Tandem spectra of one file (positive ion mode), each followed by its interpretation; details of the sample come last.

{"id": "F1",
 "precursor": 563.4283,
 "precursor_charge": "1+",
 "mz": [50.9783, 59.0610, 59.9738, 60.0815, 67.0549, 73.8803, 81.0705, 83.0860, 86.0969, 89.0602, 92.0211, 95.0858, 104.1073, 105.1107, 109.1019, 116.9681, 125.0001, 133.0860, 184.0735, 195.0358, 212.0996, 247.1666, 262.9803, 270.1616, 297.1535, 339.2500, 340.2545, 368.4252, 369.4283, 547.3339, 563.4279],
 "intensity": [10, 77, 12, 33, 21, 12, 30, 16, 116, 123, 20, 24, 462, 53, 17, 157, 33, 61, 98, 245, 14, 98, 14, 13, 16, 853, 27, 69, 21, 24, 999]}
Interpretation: Low-mass fragments fit 133.0860 C6H13O3+, 104.1073 C5H14NO+, 89.0602 C4H9O2+, 86.0969 C5H12N+, 59.0610 C2H7N2+. RT 6.1 min.

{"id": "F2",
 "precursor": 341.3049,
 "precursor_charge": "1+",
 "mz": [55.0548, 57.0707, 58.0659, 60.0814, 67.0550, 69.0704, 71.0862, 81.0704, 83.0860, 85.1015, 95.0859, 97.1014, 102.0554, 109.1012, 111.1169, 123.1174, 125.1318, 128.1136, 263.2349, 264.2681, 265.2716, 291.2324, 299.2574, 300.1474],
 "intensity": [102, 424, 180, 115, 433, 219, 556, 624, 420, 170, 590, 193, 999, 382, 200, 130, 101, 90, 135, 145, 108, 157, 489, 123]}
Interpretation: Composition C21H41O3+; not identified further. Estimated probability 0.98. RT 6.1 min.
Peak formulas, by exact mass: 123.1174 C9H15+ | 111.1169 C8H15+ | 109.1012 C8H13+ | 97.1014 C7H13+ | 95.0859 C7H11+ | 85.1015 C6H13+ | 83.0860 C6H11+ | 81.0704 C6H9+ | 71.0862 C5H11+ | 69.0704 C5H9+ | 67.0550 C5H7+ | 57.0707 C4H9+ | 55.0548 C4H7+

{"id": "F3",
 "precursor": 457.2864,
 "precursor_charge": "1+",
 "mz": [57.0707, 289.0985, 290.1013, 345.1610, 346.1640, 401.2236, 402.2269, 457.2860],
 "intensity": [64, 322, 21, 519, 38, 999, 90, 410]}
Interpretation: Likely formula C28H41O3P ([M+H]+, ion C28H42O3P+). RT 6.0 min.

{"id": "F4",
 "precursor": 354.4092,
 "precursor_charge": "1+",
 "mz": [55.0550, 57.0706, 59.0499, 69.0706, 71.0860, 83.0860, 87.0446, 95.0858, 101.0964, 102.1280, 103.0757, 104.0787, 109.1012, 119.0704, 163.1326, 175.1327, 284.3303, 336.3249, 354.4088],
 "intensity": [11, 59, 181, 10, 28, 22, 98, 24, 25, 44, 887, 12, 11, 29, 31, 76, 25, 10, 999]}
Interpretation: Low-mass fragments fit 103.0757 C5H11O2+, 87.0446 C4H7O2+. RT 6.1 min.

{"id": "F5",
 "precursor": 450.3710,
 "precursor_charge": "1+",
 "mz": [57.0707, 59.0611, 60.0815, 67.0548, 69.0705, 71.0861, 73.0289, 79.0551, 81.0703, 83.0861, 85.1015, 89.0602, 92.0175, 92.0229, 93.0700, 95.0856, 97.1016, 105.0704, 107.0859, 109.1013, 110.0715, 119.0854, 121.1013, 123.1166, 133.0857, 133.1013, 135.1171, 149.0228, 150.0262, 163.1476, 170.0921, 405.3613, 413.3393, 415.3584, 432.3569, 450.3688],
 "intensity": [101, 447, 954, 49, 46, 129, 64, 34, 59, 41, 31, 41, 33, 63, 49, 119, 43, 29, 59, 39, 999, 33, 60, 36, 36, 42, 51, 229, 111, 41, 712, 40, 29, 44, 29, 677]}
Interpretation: Low-mass fragments fit 135.1171 C10H15+, 121.1013 C9H13+, 110.0715 C5H8N3+, 107.0859 C8H11+, 95.0856 C7H11+, 81.0703 C6H9+, 73.0289 C3H5O2+, 71.0861 C5H11+. RT 6.1 min.

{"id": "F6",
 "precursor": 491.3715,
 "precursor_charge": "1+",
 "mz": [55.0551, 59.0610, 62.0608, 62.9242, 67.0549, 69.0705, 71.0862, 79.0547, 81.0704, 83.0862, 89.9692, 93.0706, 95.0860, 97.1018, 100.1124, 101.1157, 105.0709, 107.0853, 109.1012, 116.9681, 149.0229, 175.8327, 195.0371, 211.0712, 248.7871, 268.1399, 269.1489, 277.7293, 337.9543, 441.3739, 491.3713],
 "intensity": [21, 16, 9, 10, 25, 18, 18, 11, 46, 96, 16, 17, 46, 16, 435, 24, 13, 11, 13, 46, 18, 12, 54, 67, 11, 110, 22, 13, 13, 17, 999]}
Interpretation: Low-mass fragments fit 100.1124 C6H14N+, 95.0860 C7H11+, 83.0862 C6H11+, 81.0704 C6H9+, 67.0549 C5H7+. RT 6.0 min.

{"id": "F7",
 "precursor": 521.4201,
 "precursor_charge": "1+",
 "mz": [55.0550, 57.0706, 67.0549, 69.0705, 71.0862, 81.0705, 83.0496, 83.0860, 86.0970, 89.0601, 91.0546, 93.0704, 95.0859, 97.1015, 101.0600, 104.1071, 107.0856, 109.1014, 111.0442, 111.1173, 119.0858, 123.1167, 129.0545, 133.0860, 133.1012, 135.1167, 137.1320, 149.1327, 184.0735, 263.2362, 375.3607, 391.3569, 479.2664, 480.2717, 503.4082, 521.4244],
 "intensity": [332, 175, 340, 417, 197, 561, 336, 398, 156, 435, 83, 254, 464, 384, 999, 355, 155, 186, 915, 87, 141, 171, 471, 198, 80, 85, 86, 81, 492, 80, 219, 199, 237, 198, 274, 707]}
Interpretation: Low-mass fragments fit 149.1327 C11H17+, 135.1167 C10H15+, 133.1012 C10H13+, 133.0860 C6H13O3+, 129.0545 C6H9O3+, 123.1167 C9H15+, 119.0858 C9H11+, 111.1173 C8H15+, 111.0442 C6H7O2+, 109.1014 C8H13+, 107.0856 C8H11+, 104.1071 C5H14NO+, 101.0600 C5H9O2+, 97.1015 C7H13+, 95.0859 C7H11+, 93.0704 C7H9+, 91.0546 C7H7+, 89.0601 C4H9O2+, 86.0970 C5H12N+, 83.0860 C6H11+, 83.0496 C5H7O+, 81.0705 C6H9+, 71.0862 C5H11+, 69.0705 C5H9+, 67.0549 C5H7+. RT 6.1 min.

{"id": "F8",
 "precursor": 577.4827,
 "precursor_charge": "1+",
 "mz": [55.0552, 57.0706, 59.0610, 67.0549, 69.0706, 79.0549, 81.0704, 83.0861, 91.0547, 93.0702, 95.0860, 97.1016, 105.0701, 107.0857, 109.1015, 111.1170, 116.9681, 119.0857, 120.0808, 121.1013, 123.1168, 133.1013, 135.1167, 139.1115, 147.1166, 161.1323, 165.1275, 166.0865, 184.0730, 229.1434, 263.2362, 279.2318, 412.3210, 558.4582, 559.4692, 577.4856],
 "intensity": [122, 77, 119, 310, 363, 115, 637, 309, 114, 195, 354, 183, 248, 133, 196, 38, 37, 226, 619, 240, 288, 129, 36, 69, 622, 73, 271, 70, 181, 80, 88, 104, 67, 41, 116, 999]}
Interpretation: Low-mass fragments fit 165.1275 C11H17O+, 135.1167 C10H15+, 133.1013 C10H13+, 123.1168 C9H15+, 121.1013 C9H13+, 120.0808 C8H10N+, 119.0857 C9H11+, 111.1170 C8H15+, 109.1015 C8H13+, 107.0857 C8H11+, 105.0701 C8H9+, 97.1016 C7H13+, 95.0860 C7H11+, 93.0702 C7H9+, 91.0547 C7H7+, 83.0861 C6H11+, 81.0704 C6H9+, 79.0549 C6H7+, 69.0706 C5H9+, 67.0549 C5H7+, 59.0610 C2H7N2+. RT 6.1 min.

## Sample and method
Sample origin: Homo sapiens
MS platform: Q-Exactive MS
Study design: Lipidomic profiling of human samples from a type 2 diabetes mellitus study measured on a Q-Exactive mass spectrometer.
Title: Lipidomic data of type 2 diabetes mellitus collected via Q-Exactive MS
